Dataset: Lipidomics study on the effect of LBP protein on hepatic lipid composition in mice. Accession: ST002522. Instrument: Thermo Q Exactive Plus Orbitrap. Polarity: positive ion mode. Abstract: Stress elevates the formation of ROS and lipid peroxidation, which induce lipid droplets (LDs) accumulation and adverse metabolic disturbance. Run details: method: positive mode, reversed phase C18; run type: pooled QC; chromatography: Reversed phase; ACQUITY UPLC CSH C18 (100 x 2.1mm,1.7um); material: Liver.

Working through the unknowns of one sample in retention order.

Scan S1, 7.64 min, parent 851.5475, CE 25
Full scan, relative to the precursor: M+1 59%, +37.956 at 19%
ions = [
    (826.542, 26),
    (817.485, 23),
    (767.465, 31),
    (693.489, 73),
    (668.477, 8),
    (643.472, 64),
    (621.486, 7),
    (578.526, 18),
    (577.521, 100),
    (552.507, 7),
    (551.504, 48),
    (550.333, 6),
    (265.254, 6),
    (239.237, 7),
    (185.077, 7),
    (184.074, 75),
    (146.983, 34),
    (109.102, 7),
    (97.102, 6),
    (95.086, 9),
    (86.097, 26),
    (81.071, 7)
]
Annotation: Small ions: 109.102 C8H13+, 97.102 C7H13+, 95.086 C7H11+, 86.097 C5H12N+, 81.071 C6H9+.

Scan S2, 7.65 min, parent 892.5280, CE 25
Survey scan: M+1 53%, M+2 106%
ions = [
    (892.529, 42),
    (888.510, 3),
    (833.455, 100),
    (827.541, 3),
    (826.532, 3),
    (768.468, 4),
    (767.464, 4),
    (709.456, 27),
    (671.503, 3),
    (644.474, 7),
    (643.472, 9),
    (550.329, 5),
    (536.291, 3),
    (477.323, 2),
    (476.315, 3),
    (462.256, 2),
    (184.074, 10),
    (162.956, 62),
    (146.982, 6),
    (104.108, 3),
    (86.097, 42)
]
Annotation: Tentative composition C50H80KNO8P+. This ion alone may not settle the call. (p = 0.89).
Peak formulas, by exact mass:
892.529 C50H80KNO8P+ precursor
644.474 C42H62NO4+
643.472 C36H68O7P+
162.956 C2H5KO4P+
86.097 C5H12N+

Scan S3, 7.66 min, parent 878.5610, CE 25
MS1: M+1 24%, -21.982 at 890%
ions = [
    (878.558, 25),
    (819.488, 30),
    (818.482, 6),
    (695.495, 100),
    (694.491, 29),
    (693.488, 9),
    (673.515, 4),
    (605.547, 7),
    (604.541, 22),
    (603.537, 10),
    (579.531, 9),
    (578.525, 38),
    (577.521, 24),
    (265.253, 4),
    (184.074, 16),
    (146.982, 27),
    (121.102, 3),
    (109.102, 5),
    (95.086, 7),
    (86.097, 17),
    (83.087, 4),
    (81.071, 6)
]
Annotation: Mass differences fit C3H9N to 819.488. Small ions: 95.086 C7H11+, 86.097 C5H12N+, 81.071 C6H9+.

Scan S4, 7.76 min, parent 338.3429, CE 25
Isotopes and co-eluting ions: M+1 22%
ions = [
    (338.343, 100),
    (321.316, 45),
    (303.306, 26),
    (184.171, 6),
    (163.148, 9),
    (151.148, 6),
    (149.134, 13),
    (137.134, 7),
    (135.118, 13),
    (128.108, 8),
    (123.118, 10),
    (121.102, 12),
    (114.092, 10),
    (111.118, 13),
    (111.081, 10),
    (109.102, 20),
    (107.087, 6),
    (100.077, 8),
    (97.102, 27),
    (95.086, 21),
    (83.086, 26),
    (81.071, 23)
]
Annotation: Composition C22H44NO+; not identified further. (p = 1.00).
Peak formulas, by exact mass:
338.343 C22H44NO+ precursor
303.306 C22H39+ loss of H2O + NH3
184.171 C11H22NO+ loss of C11H22
149.134 C11H17+ loss of C11H27NO
137.134 C10H17+
135.118 C10H15+
128.108 C7H14NO+
123.118 C9H15+
114.092 C6H12NO+
111.118 C8H15+
111.081 C7H11O+
109.102 C8H13+
107.087 C8H11+
100.077 C5H10NO+
97.102 C7H13+
95.086 C7H11+
83.086 C6H11+
81.071 C6H9+

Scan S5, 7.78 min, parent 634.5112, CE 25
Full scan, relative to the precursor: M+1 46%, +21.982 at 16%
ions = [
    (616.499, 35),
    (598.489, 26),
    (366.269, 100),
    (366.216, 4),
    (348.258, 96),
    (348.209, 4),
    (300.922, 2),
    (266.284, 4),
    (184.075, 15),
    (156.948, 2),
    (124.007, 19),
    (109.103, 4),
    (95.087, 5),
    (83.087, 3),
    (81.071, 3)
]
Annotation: Tentative composition C35H72NO6S+. (p = 0.58).
Peak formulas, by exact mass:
598.489 C35H68NO4S+ loss of 2 H2O
348.258 C18H38NO3S+
184.075 C9H12O4+•
124.007 C2H6NO3S+
95.087 C7H11+

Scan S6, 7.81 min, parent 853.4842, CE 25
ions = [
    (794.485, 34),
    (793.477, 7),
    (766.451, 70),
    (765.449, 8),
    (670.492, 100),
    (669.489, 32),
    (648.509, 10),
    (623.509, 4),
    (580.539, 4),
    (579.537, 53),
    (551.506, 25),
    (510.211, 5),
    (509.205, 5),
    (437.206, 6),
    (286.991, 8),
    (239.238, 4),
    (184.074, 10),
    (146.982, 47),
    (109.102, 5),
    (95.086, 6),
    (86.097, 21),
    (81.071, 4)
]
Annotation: Small ions: 95.086 C7H11+, 86.097 C5H12N+. The spectrum may be mixed.

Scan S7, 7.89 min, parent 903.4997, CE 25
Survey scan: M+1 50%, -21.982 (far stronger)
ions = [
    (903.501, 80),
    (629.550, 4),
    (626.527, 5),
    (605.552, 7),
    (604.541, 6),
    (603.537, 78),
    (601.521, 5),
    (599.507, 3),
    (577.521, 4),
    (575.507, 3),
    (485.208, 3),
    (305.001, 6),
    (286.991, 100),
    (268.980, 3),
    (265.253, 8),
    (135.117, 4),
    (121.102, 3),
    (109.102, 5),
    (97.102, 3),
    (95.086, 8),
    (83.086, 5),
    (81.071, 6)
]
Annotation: Small ions: 109.102 C8H13+, 95.086 C7H11+, 81.071 C6H9+.

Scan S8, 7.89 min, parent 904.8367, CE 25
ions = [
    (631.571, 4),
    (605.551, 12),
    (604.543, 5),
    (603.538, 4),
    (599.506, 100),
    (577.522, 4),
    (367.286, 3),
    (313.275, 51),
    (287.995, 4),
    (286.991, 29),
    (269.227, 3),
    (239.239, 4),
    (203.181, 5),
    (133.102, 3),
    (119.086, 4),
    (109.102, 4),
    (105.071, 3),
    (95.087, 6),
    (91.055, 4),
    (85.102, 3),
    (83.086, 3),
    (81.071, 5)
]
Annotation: Tentative composition C57H110NO6+. The spectrum may be mixed.
